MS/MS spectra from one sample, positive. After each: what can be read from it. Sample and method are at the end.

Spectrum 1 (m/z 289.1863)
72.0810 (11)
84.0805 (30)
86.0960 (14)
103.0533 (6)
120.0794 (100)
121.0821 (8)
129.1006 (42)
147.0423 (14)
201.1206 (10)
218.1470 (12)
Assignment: Low-mass fragments fit 86.0960 C5H12N+, 84.0805 C5H10N+, 72.0810 C4H10N+. Commonly read as 84.0805 (lysine or pipecolate immonium), though other structures fit. Formula: undetermined. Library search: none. Elutes at 170 s.

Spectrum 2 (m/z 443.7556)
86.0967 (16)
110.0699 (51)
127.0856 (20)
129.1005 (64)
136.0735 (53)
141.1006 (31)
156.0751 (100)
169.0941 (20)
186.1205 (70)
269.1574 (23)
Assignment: Low-mass fragments fit 86.0967 C5H12N+. Commonly read as 86.0967 (leucine or isoleucine immonium), though other structures fit. Formula: undetermined. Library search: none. Elutes at 176 s.

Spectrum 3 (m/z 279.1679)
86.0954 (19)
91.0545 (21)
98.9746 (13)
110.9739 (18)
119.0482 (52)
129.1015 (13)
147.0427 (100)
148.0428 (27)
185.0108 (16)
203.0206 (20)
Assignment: Low-mass fragments fit 86.0954 C5H12N+. Commonly read as 86.0954 (leucine or isoleucine immonium), though other structures fit. Formula: undetermined. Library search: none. Elutes at 172 s.

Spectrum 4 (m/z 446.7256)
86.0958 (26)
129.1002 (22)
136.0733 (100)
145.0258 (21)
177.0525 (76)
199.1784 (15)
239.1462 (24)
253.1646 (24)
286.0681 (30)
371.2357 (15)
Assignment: Low-mass fragments fit 86.0958 C5H12N+. Commonly read as 86.0958 (leucine or isoleucine immonium), though other structures fit. Formula: undetermined. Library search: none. Elutes at 180 s.

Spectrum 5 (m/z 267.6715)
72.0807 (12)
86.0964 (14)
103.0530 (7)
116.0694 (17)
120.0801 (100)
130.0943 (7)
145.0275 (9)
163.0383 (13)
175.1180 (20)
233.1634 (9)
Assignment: Formula: undetermined. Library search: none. Elutes at 155 s.

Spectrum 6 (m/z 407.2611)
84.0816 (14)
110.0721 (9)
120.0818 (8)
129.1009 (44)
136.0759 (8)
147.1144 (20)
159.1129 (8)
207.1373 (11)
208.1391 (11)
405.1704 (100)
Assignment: Low-mass fragments fit 120.0818 C8H10N+, 84.0816 C5H10N+. Formula: undetermined. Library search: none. Elutes at 166 s.

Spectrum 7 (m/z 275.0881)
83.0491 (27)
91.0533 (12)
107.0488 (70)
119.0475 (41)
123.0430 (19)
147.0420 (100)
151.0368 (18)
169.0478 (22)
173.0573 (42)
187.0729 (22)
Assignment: Tentative formulas, best first: C13H16NaO5+ (93% of fragment height). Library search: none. Elutes at 175 s.

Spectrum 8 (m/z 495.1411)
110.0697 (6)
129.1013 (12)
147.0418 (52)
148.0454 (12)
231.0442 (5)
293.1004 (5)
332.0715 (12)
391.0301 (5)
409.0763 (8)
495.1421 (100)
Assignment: Formula: undetermined. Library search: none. Elutes at 177 s.

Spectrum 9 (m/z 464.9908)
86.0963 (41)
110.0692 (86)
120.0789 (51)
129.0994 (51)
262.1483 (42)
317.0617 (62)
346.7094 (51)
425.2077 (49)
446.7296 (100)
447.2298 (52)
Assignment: Low-mass fragments fit 86.0963 C5H12N+. Commonly read as 86.0963 (leucine or isoleucine immonium), though other structures fit. Formula: undetermined. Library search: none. Elutes at 187 s.

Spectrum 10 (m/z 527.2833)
129.1371 (9)
147.0424 (12) = C7H5N3O+•
163.0378 (32) = C9H7O3+
220.0955 (100)
221.0977 (14)
291.1689 (88) = C16H23N2O3+
292.1714 (17)
317.0630 (41) = C14H11N3O6+•
318.0657 (6)
527.2830 (18) = C28H39N4O6+ precursor
Assignment: C28H39N4O6+; most likely C28H38N4O6 as [M+H]+. No structure assigned. Estimated probability 0.90. Elutes at 153 s.
Chance of each structure for C28H38N4O6 [M+H]+: 0.47 O=C(C=Cc1ccc(O)c(O)c1)NCCCNCCCCNCCCNC(=O)C=Cc1ccc(O)c(O)c1 | 0.17 NCCCN(CCCCN(CCCN)C(=O)C=Cc1ccc(O)c(O)c1)C(=O)C=Cc1ccc(O)c(O)c1 | 0.36 something else

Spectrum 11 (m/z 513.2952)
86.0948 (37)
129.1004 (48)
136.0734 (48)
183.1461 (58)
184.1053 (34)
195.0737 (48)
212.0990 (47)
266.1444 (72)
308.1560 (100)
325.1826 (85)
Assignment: Formula: undetermined. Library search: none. Elutes at 185 s.

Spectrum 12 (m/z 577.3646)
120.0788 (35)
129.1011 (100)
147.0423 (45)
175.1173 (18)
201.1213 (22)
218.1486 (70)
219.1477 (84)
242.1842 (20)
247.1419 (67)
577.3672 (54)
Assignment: Formula: undetermined. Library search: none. Elutes at 171 s.

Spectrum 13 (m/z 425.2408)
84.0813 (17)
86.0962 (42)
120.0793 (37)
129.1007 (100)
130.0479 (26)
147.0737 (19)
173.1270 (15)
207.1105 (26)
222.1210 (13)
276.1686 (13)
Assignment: Low-mass fragments fit 86.0962 C5H12N+, 84.0813 C5H10N+. Commonly read as 86.0962 (leucine or isoleucine immonium), 84.0813 (lysine or pipecolate immonium), though other structures fit. Formula: undetermined. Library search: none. Elutes at 172 s.

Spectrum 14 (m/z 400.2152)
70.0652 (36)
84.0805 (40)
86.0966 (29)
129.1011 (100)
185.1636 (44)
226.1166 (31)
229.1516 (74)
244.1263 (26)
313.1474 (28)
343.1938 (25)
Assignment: Composition C16H34NO10+; not identified further. A better scan would help confirm this. Elutes at 169 s.

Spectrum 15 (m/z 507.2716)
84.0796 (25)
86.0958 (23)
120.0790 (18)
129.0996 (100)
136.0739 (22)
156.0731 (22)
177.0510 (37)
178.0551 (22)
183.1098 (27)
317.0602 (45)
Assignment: Low-mass fragments fit 86.0958 C5H12N+, 84.0796 C5H10N+. Commonly read as 86.0958 (leucine or isoleucine immonium), 84.0796 (lysine or pipecolate immonium), though other structures fit. Formula: undetermined. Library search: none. Elutes at 185 s.

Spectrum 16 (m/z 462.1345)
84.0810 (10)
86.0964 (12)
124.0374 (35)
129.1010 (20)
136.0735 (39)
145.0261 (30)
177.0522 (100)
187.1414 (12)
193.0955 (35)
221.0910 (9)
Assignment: Low-mass fragments fit 86.0964 C5H12N+, 84.0810 C5H10N+. Formula: undetermined. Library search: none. Elutes at 171 s.

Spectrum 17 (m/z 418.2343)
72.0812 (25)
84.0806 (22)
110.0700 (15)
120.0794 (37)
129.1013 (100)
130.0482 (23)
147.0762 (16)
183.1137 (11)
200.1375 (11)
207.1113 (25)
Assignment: Low-mass fragments fit 84.0806 C5H10N+, 72.0812 C4H10N+. Commonly read as 84.0806 (lysine or pipecolate immonium), though other structures fit. Formula: undetermined. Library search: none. Elutes at 160 s.

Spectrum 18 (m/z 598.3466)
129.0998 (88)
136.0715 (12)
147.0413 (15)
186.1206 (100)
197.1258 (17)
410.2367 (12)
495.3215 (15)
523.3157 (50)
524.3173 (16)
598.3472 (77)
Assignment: Mass differences fit C2H5NO2 to 523.3157. Formula: undetermined. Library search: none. Elutes at 187 s.

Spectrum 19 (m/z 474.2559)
123.0427 (11)
165.0530 (12) = C7H7N3O2+•
222.1105 (100)
223.1136 (14)
236.1256 (9)
293.1837 (4)
310.2102 (3)
456.2460 (2)
457.2306 (3)
474.2558 (47) = C25H36N3O6+ precursor
Assignment: [M+H]+ of C25H35N3O6, probably Di-dihydrocaffeoyl spermidine, O=C(CCc1ccc(O)c(O)c1)NCCCCNCCCNC(=O)CCc1ccc(O)c(O)c1. Likely class: Phenols. Estimated probability 0.81. Elutes at 163 s.
Chance of each structure for C25H35N3O6 [M+H]+: 0.81 Di-dihydrocaffeoyl spermidine, O=C(CCc1ccc(O)c(O)c1)NCCCCNCCCNC(=O)CCc1ccc(O)c(O)c1 | 0.06 NCCCCN(CCCNC(=O)CCc1ccc(O)c(O)c1)C(=O)CCc1ccc(O)c(O)c1 | 0.03 NCCCNCCCCN(C(=O)CCc1ccc(O)c(O)c1)C(=O)CCc1ccc(O)c(O)c1 | 0.03 NCCCN(CCCCNC(=O)CCc1ccc(O)c(O)c1)C(=O)CCc1ccc(O)c(O)c1 | 0.07 something else

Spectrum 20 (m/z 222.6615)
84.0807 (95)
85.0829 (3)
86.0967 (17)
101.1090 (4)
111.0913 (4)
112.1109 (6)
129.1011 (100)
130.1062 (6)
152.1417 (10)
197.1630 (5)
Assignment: Formula: undetermined. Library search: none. Elutes at 152 s.

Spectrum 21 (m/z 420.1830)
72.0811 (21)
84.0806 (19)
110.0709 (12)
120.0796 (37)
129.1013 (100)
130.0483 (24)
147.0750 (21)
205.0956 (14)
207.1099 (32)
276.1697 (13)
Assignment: Low-mass fragments fit 84.0806 C5H10N+, 72.0811 C4H10N+. Commonly read as 84.0806 (lysine or pipecolate immonium), though other structures fit. Formula: undetermined. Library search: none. Elutes at 159 s.

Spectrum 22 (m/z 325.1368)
81.0341 (3)
84.0803 (3)
129.0989 (4)
145.0752 (5) = C9H9N2+
147.0885 (11)
173.0677 (12)
175.0854 (11) = C10H11N2O+
191.0794 (100)
192.0837 (9)
307.1276 (6) = C15H19N2O5+ (H2O lost)
Assignment: [M+H]+ of C15H20N2O6, probably Quinoxalinedione + 2Methyl +, Cc1cc2[nH]c(=O)c(=O)n(CC(O)C(O)C(O)CO)c2cc1C. Estimated probability 0.77. Elutes at 164 s.
Chance of each structure for C15H20N2O6 [M+H]+: 0.77 Quinoxalinedione + 2Methyl +, Cc1cc2[nH]c(=O)c(=O)n(CC(O)C(O)C(O)CO)c2cc1C | 0.05 Cc1cc2[nH]c(=O)c(=O)[nH]c2c(CC(O)C(O)C(O)CO)c1C | 0.18 something else

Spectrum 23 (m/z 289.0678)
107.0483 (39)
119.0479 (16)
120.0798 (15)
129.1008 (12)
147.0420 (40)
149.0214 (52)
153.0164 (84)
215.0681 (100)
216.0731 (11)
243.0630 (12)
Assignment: Mass differences fit CH2O2 to 243.0630, C2H2O3 to 215.0681. Formula: undetermined. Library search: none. Elutes at 168 s.

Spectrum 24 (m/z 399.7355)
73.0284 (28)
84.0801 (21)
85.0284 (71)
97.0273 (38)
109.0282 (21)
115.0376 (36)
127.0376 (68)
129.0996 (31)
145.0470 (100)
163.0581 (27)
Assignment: Low-mass fragments fit 85.0284 C4H5O2+, 84.0801 C5H10N+, 73.0284 C3H5O2+. Commonly read as 84.0801 (lysine or pipecolate immonium), though other structures fit. Formula: undetermined. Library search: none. Elutes at 170 s.

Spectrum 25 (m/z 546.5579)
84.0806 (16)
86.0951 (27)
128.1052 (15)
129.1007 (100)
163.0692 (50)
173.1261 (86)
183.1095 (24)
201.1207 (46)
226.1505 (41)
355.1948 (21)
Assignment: Low-mass fragments fit 84.0806 C5H10N+. Commonly read as 84.0806 (lysine or pipecolate immonium), though other structures fit. Formula: undetermined. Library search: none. Elutes at 181 s.

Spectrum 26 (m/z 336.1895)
84.0807 (7) = C5H10N+
110.0710 (13) = C5H8N3+
120.0800 (11) = C8H10N+
129.1031 (4)
139.0385 (15) = C7H7O3+
157.0499 (7) = C7H9O4+
167.0327 (100)
168.0366 (14)
177.0511 (4)
233.0435 (4)
Assignment: C17H26N3O4+; most likely C17H25N3O4 as [M+H]+. No structure assigned. A better scan would help confirm this. Estimated probability 0.72. Elutes at 158 s.
Chance of each structure for C17H25N3O4 [M+H]+: 0.08 Phe-Leu-Gly, CC(C)CC(NC(=O)C(N)Cc1ccccc1)C(=O)NCC(=O)O | 0.07 Phe-Ile-Gly, CCC(C)C(NC(=O)C(N)Cc1ccccc1)C(=O)NCC(=O)O | 0.85 something else

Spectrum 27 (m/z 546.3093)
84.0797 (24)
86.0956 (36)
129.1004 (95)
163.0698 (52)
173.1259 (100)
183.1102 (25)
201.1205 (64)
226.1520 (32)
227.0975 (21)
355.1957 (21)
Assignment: Low-mass fragments fit 86.0956 C5H12N+, 84.0797 C5H10N+. Commonly read as 86.0956 (leucine or isoleucine immonium), 84.0797 (lysine or pipecolate immonium), though other structures fit. Formula: undetermined. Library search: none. Elutes at 180 s.

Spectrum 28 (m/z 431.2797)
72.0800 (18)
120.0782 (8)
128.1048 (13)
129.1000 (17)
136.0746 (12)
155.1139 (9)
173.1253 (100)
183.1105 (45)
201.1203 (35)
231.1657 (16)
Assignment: Low-mass fragments fit 72.0800 C4H10N+. Formula: undetermined. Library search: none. Elutes at 186 s.

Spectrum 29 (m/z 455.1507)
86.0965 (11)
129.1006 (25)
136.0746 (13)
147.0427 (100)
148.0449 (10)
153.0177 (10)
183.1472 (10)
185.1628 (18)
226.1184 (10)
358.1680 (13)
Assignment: Low-mass fragments fit 86.0965 C5H12N+. Formula: undetermined. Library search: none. Elutes at 168 s.

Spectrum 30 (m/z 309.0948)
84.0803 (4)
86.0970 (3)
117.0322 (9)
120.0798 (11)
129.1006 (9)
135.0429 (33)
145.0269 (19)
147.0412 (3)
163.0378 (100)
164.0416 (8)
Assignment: Mass differences fit C6H10O4 to 163.0378. Formula: undetermined. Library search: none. Elutes at 157 s.

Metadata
Species: Solanum tuberosum
Instrument: maXis
Preparation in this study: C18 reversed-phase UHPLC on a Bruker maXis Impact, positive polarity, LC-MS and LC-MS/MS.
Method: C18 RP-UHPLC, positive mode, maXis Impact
Project: Food potato 2018
Repository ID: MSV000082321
